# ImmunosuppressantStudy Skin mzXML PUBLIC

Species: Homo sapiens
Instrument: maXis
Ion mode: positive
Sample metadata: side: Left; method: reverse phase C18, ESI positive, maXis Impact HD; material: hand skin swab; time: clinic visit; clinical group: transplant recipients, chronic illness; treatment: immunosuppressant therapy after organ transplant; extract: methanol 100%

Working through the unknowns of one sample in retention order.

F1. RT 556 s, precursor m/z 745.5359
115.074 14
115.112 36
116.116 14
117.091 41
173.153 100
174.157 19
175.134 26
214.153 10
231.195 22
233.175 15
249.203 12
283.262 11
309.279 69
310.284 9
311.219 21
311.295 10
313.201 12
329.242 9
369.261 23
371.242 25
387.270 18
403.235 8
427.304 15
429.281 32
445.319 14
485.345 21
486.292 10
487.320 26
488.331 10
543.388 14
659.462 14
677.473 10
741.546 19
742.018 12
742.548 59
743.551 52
Precursor loses C5H8 to 677.473. Fragments with one fitting formula: 115.112 C7H15O+.

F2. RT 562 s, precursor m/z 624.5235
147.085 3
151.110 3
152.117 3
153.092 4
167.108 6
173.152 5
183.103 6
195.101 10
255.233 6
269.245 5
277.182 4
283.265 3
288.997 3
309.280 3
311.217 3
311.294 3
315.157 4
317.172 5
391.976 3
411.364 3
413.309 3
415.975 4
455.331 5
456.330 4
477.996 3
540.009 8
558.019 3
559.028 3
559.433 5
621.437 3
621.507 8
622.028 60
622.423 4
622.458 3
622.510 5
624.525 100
Ion formula probably C37H70NO6+. A better scan would help confirm this.

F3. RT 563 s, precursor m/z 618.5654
83.084 5
109.100 5 C8H13+
151.113 5 C10H15O+
199.168 4
227.201 36 C14H27O2+
241.217 5 C15H29O2+
255.231 35 C16H31O2+
256.235 4
269.248 15 C17H33O2+
270.250 6
283.264 100 C18H35O2+
284.267 12
289.961 6
307.192 5
309.278 18 C20H37O2+
309.952 4
310.282 10
311.294 9 C20H39O2+
312.184 4
312.307 4
319.189 9
395.960 4
413.968 6
457.986 4
471.378 4
475.993 5
495.337 4
540.004 21
558.027 11
615.454 7
616.468 9
616.944 6
Ion C36H76NO6+, likely [M+NH4]+ of C36H72O6; structure open. A better scan would help confirm this.
Ranked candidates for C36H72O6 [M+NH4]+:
0.19 2-[2-[2-(2-dodecoxyethoxy)ethoxy]ethoxy]ethyl hexadecanoate, CCCCCCCCCCCCCCCC(=O)OCCOCCOCCOCCOCCCCCCCCCCCC
0.07 CCCCCCCCCCCCCCCCCCCCCCCCCCCC(=O)OCCOCCOCCOCCO (in silico)
0.74 none of these

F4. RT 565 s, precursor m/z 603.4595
95.084 6
97.062 7 C4H10NaO+
98.095 7
127.119 7
133.097 6
139.096 7
151.011 7
167.041 7
233.114 6 C12H18NaO3+
237.230 6
255.235 7
264.244 6
265.145 7 C15H21O4+
269.246 16
283.259 7
289.121 8
291.154 7
305.170 25
306.174 6
309.276 6 C18H38NaO2+
317.176 8
319.185 14
321.213 9
345.207 7
347.219 100 C19H32NaO4+
348.218 19
349.229 7
423.257 6
501.356 7 C29H50NaO5+
557.499 6
565.517 7
567.413 6
600.467 6
600.523 6
601.460 13
603.460 54 C35H64NaO6+ (precursor)
Ion formula probably C35H64NaO6+.

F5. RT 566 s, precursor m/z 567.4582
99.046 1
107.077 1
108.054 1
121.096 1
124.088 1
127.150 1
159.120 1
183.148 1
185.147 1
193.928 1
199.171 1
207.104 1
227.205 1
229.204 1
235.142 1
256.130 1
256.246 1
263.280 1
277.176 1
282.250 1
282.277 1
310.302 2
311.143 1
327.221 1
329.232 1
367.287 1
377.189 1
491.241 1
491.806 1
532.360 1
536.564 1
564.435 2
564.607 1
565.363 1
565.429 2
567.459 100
Ion formula probably C32H64NaO6+. This ion alone may not settle the call.

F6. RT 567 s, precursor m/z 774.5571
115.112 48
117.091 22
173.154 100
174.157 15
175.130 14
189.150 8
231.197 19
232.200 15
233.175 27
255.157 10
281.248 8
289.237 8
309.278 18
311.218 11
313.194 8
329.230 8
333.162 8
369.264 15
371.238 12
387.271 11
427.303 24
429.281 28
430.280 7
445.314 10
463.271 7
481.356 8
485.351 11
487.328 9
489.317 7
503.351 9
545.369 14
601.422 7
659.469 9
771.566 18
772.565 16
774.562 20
Fragments with one fitting formula: 117.091 C6H13O2+, 115.112 C7H15O+.

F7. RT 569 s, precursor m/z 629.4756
283.264 9 C18H35O2+
317.173 100 C17H26NaO4+
318.176 21
345.204 8
347.220 16
348.223 8
626.501 9
627.501 7
629.471 47 C37H66NaO6+ (precursor)
Ion formula probably C37H66NaO6+. This ion alone may not settle the call.

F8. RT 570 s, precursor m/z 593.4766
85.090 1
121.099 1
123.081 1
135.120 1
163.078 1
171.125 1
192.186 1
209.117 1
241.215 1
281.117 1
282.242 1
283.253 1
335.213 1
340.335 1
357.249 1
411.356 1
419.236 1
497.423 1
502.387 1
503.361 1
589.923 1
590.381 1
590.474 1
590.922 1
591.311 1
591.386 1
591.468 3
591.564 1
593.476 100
Ion formula probably C36H65O6+.
